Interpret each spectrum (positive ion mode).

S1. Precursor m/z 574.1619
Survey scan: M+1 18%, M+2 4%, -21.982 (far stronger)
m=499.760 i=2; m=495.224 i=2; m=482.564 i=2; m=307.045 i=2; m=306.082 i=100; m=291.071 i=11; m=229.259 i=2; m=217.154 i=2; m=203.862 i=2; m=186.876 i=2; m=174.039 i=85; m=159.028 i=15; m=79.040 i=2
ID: Unknown. Observed at 236 s. Collision energy 35.

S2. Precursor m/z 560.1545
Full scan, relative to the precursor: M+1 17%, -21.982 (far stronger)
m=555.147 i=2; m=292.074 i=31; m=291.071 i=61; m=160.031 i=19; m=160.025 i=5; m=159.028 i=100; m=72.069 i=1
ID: The ion is C20H24N8NaO10+. The selected precursor is its M+1 isotope peak. Observed at 236 s. Collision energy 35.

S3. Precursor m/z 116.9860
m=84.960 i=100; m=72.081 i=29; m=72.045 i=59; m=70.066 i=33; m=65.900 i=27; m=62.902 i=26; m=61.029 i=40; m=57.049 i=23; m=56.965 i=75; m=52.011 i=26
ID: Likely inorganic or metal-containing ion. This scan alone may not settle the call. Observed at 236 s. Collision energy 35.

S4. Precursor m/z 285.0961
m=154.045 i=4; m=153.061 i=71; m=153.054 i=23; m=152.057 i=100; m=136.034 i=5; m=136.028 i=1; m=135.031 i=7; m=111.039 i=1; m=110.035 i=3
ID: By mass alone: 135.031 C5H3N4O+. The spectrum may be mixed. Observed at 237 s. Collision energy 35.

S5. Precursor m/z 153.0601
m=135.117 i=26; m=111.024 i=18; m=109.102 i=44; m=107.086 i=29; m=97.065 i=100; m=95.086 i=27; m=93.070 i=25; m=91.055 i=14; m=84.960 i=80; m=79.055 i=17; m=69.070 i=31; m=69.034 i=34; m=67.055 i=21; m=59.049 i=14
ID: Ion formula probably C5H6N5O+. The selected precursor is its M+1 isotope peak. The spectrum may be mixed. Observed at 237 s. Collision energy 35.

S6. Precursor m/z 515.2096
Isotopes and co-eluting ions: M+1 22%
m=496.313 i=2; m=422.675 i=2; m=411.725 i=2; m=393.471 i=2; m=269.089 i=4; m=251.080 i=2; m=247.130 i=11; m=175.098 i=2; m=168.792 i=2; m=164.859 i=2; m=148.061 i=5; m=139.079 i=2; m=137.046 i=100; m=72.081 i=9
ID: C20H31N6O10+; most likely C10H15N3O5 as [2M+H]+. No structure assigned. Another ion of the same compound would help confirm this. Observed at 238 s. Collision energy 35.
Assigned peaks: 247.130 = C10H19N2O5+; 148.061 = C5H10NO4+; 137.046 = C5H5N4O+; 72.081 = C4H10N+

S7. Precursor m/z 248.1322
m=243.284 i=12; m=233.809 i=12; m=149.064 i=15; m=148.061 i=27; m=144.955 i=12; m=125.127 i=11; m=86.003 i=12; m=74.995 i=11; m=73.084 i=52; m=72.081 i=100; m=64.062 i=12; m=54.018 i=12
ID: Ion formula probably C10H19N2O5+. The selected precursor is its M+1 isotope peak. Observed at 239 s. Collision energy 35.

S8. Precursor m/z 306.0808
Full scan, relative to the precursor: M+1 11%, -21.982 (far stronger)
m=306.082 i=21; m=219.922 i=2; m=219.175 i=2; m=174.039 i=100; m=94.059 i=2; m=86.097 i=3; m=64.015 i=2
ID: [M+Na]+ of C10H13N5O5; a weak lead is Guanosine, Nc1nc2c(ncn2C2OC(CO)C(O)C2O)c(=O)[nH]1 or something close to it. This scan alone may not settle the call. Observed at 239 s. Collision energy 35.
Candidates for C10H13N5O5 [M+Na]+, with the chance of each: Guanosine, Nc1nc2c(ncn2C2OC(CO)C(O)C2O)c(=O)[nH]1, p=28%; something else, p=72%
Assigned peaks: 306.082 = C10H13N5NaO5+ precursor; 174.039 = C5H5N5NaO+

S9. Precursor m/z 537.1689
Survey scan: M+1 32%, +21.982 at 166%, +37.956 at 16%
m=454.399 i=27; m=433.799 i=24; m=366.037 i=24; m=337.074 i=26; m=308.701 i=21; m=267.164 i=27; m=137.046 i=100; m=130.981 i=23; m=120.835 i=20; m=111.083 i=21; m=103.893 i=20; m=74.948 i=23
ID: Ion formula probably C20H25N8O10+. This scan alone may not settle the call. Some main peaks are unassigned, so the spectrum may be mixed. Observed at 240 s. Collision energy 35.

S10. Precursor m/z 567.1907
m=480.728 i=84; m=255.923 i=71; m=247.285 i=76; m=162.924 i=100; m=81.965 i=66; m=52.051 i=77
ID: The ion is C20H27N10O10+. This scan alone may not settle the call. Some main peaks are unassigned, so the spectrum may be mixed. Observed at 241 s. Collision energy 35.

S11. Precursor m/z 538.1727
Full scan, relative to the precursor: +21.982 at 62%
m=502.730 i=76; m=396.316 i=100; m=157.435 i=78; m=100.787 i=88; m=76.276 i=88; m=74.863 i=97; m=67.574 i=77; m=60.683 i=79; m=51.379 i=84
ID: Ion formula probably C20H25N8O10+. The selected precursor is its M+1 isotope peak. Observed at 241 s. Collision energy 35.

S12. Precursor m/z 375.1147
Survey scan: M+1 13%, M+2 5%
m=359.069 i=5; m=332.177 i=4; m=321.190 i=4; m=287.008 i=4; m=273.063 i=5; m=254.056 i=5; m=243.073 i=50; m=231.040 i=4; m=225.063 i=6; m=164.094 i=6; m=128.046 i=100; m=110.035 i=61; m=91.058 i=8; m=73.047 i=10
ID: [M+H]+ of C13H18N4O9, probably Nc1c(C(=O)NC(CC(=O)O)C(=O)O)ncn1C1OC(CO)C(O)C1O. Class: Purine nucleosides. Observed at 244 s. Collision energy 35.
Candidates for C13H18N4O9 [M+H]+, with the chance of each: Nc1c(C(=O)NC(CC(=O)O)C(=O)O)ncn1C1OC(CO)C(O)C1O, p=72%; something else, p=28%
Assigned peaks: 273.063 = C12H9N4O4+; 243.073 = C8H11N4O5+ from *n1cnc(C(=O)NC(CC(=O)O)C(=O)O)c1N; 225.063 = C8H9N4O4+; 128.046 = C4H6N3O2+; 110.035 = C4H4N3O+

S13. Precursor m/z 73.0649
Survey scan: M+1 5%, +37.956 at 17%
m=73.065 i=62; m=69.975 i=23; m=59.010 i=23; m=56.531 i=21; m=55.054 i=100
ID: C4H9O+; most likely C4H8O as [M+H]+. No structure assigned. Observed at 245 s. Collision energy 35.
Candidates for C4H8O [M+H]+, with the chance of each: 2-methylpropanal, CC(C)C=O, p=11%; Butanal, CCCC=O, p=10%; Butanone, CCC(C)=O, p=10%; Cyclobutanol, OC1CCC1, p=4%; something else, p=65%
Assigned peaks: 73.065 = C4H9O+ precursor; 55.054 = C4H7+ loss of H2O

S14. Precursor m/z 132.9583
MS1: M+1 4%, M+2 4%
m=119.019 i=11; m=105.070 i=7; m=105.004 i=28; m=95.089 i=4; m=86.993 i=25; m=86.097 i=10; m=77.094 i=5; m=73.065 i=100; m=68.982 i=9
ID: No annotation. Observed at 245 s. Collision energy 35.

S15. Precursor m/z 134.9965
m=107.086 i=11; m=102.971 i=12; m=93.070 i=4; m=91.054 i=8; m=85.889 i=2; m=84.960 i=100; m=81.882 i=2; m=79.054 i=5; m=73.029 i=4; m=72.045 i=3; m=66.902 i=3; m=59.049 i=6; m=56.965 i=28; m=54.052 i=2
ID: Likely inorganic or metal-containing ion. The spectrum may be mixed. Observed at 245 s. Collision energy 35.

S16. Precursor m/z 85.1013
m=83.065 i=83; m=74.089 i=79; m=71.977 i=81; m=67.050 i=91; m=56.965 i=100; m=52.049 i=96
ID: Ion formula probably C6H13+. Some main peaks are unassigned, so the spectrum may be mixed. The spectrum may be mixed. Observed at 246 s. Collision energy 35.

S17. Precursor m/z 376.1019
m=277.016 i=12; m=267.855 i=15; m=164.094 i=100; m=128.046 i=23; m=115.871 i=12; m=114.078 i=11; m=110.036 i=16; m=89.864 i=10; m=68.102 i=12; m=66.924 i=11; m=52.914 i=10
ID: C12H19N5O7P+; most likely C12H18N5O7P as [M+H]+. No structure assigned. This scan alone may not settle the call. Observed at 247 s. Collision energy 35.
Candidates for C12H18N5O7P [M+H]+, with the chance of each: N(6),N(6)-dimethyl-AMP, CN(C)c1ncnc2c1ncn2C1OC(COP(=O)(O)O)C(O)C1O, p=12%; CCNc1ncnc2c1ncn2C1OC(COP(=O)(O)O)C(O)C1O (in silico), p=7%; CN(C)c1ncnc2c1ncn2C1OC(CO)C(OP(=O)(O)O)C1O, p=4%; something else, p=77%
Assigned peaks: 164.094 = C7H10N5+; 128.046 = C4H6N3O2+; 110.036 = C4H4N3O+

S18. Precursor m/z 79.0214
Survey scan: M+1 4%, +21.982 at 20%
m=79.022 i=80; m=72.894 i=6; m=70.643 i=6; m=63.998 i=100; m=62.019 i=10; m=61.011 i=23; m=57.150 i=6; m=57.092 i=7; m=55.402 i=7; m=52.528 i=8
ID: C2H6OS, seen as [M+H]+; assigned to Dimethyl sulfoxide, C[S+](C)[O-]. Observed at 247 s. Collision energy 35.
Candidates for C2H6OS [M+H]+, with the chance of each: Dimethyl sulfoxide, C[S+](C)[O-], p=90%; something else, p=10%
Assigned peaks: 79.022 = C2H7OS+ precursor; 61.011 = C2H5S+ loss of H2O

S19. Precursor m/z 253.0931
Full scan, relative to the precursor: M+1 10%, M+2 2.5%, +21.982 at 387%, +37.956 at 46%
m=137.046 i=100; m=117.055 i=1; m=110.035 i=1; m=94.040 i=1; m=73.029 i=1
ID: Tentatively Deoxyinosine, O=c1[nH]cnc2c1ncn2C1CC(O)C(CO)O1 (C10H12N4O4, [M+H]+). Observed at 248 s. Collision energy 35.
Candidates for C10H12N4O4 [M+H]+, with the chance of each: Deoxyinosine, O=c1[nH]cnc2c1ncn2C1CC(O)C(CO)O1, p=51%; something else, p=49%
Assigned peaks: 137.046 = C5H5N4O+

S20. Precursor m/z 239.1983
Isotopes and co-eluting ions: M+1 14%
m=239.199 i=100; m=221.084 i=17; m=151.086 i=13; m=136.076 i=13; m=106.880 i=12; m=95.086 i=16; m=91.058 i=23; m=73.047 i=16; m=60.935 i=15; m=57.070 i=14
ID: Likely siloxane background ion. This scan alone may not settle the call. Observed at 249 s. Collision energy 35.

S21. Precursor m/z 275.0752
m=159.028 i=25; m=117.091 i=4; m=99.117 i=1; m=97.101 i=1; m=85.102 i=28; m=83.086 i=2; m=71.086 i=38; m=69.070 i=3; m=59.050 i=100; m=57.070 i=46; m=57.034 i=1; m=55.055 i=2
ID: [M+Na]+ of C10H12N4O4; a weak lead is Deoxyinosine, O=c1[nH]cnc2c1ncn2C1CC(O)C(CO)O1 or something close to it. The spectrum may be mixed. Observed at 249 s. Collision energy 35.
Candidates for C10H12N4O4 [M+Na]+, with the chance of each: Deoxyinosine, O=c1[nH]cnc2c1ncn2C1CC(O)C(CO)O1, p=38%; something else, p=62%
Assigned peaks: 159.028 = C5H4N4NaO+; 59.050 = C3H7O+; 57.070 = C4H9+

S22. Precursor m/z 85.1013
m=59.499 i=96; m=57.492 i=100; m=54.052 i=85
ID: Ion formula probably C6H13+. This scan alone may not settle the call. Some main peaks are unassigned, so the spectrum may be mixed. The spectrum may be mixed. Observed at 252 s. Collision energy 35.

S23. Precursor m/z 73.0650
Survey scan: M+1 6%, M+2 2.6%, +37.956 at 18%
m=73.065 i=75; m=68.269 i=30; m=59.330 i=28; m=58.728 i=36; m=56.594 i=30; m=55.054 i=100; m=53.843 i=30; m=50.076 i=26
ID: Ion formula probably C4H9O+. Some main peaks are unassigned, so the spectrum may be mixed. Observed at 252 s. Collision energy 35.

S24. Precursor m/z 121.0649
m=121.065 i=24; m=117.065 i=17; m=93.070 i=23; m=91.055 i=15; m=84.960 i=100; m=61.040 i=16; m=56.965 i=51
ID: The ion is C8H9O+. Possibly formed in the source. Some main peaks are unassigned, so the spectrum may be mixed. The spectrum may be mixed. Observed at 252 s. Collision energy 35.

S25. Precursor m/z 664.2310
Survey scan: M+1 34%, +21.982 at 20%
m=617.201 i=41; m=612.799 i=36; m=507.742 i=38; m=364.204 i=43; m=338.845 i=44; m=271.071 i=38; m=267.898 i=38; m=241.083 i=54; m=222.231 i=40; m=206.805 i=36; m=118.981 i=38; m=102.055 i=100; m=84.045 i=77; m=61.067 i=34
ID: Ion formula probably C25H38N5O16+. This scan alone may not settle the call. Some main peaks are unassigned, so the spectrum may be mixed. Observed at 252 s. Collision energy 35.

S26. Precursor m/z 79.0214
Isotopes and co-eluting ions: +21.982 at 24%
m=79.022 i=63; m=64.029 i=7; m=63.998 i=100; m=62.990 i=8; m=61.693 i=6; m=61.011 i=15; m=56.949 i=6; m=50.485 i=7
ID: C2H6OS, seen as [M+H]+; assigned to Dimethyl sulfoxide, C[S+](C)[O-]. Observed at 252 s. Collision energy 35.
Candidates for C2H6OS [M+H]+, with the chance of each: Dimethyl sulfoxide, C[S+](C)[O-], p=91%; something else, p=9%
Assigned peaks: 79.022 = C2H7OS+ precursor; 62.990 = CH3OS+ loss of CH4; 61.011 = C2H5S+ loss of H2O

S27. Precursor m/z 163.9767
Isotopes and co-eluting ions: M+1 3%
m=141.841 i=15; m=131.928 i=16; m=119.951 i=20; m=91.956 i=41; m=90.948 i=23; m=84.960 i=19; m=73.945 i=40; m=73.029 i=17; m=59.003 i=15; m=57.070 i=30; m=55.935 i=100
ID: Likely inorganic or metal-containing ion. Observed at 253 s. Collision energy 35.

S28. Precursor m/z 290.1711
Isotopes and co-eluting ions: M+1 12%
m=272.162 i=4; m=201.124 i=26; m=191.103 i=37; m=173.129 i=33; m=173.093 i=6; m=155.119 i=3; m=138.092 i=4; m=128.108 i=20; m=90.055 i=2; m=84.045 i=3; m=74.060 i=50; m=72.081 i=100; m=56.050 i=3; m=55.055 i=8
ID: [M+H]+ of C12H23N3O5; a weak lead is Val-Thr-Ala, CC(NC(=O)C(NC(=O)C(N)C(C)C)C(C)O)C(=O)O or something close to it. Observed at 253 s. Collision energy 35.
Candidates for C12H23N3O5 [M+H]+, with the chance of each: Val-Thr-Ala, CC(NC(=O)C(NC(=O)C(N)C(C)C)C(C)O)C(=O)O, p=41%; something else, p=59%
Assigned peaks: 201.124 = C9H17N2O3+ loss of C3H7NO2; 191.103 = C7H15N2O4+ loss of C5H9NO; 173.129 = C8H17N2O2+; 173.093 = C7H13N2O3+; 138.092 = C8H12NO+; 128.108 = C7H14NO+; 74.060 = C3H8NO+; 72.081 = C4H10N+; 55.055 = C4H7+

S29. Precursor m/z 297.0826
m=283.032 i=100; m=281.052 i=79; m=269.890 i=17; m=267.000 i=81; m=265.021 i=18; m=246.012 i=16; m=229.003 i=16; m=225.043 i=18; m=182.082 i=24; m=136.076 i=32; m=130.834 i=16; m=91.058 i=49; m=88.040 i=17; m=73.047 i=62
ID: By mass alone: 88.040 C3H6NO2+. The spectrum may be mixed. Observed at 254 s. Collision energy 35.

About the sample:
Organism: Vibrio cholerae
MS platform: Thermo Fusion Orbitrap
Sample metadata: method: rp pos; material: bacterial cells; strain: N16961 background; factor: mutanat; sample source: Bacterial origin
Study: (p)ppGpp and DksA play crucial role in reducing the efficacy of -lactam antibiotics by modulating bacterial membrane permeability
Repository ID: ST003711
